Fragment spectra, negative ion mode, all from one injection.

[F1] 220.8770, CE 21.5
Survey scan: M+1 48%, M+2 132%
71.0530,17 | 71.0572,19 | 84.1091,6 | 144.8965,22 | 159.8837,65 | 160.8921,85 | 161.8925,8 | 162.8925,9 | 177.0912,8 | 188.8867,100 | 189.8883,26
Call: Reads as inorganic or metal-containing ion. Eluted at 1373 s.

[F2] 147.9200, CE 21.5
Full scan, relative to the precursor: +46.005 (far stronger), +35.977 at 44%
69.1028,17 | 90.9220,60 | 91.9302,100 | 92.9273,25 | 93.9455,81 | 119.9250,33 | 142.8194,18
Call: Reads as inorganic or metal-containing ion. Eluted at 1373 s.

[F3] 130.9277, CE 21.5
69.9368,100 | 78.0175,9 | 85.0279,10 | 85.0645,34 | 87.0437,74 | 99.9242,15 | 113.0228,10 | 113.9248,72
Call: Reads as inorganic or metal-containing ion. A better scan would help confirm this. The spectrum may be mixed. Eluted at 1373 s.

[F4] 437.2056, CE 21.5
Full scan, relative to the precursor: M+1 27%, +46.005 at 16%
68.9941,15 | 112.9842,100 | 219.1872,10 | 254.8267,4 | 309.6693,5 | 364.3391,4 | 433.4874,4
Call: Best ion formula, uncertain: C23H30N2NaO5-. This ion alone may not settle the call. Eluted at 1373 s.

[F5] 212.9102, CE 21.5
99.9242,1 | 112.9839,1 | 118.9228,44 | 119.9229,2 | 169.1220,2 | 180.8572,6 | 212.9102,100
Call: Reads as inorganic or metal-containing ion. Eluted at 1374 s.

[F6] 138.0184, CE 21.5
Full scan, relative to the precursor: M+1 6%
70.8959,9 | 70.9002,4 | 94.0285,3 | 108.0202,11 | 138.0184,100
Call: Reads as inorganic or metal-containing ion. A better scan would help confirm this. Eluted at 1374 s.

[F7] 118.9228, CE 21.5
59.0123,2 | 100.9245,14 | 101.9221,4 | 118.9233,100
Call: Reads as inorganic or metal-containing ion. A better scan would help confirm this. The spectrum may be mixed. Eluted at 1375 s.

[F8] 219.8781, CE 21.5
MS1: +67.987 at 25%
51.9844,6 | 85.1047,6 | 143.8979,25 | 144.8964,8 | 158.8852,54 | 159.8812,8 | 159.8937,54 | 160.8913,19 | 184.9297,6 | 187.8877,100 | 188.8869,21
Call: Reads as inorganic or metal-containing ion. Eluted at 1376 s.

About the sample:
Source: Solanum lycopersicum
Acquired on: Thermo Q Exactive Plus Orbitrap
Preparation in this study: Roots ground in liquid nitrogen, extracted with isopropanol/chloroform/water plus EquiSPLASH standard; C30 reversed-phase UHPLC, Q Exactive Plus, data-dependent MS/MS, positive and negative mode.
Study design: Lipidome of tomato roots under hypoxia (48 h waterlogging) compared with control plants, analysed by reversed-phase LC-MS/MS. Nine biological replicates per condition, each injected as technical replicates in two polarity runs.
Material: roots
Method: C30 reversed phase, negative mode
Treatment: hypoxia (48 h waterlogging)
Extract: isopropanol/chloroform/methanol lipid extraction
Strain: Moneymaker
Dataset: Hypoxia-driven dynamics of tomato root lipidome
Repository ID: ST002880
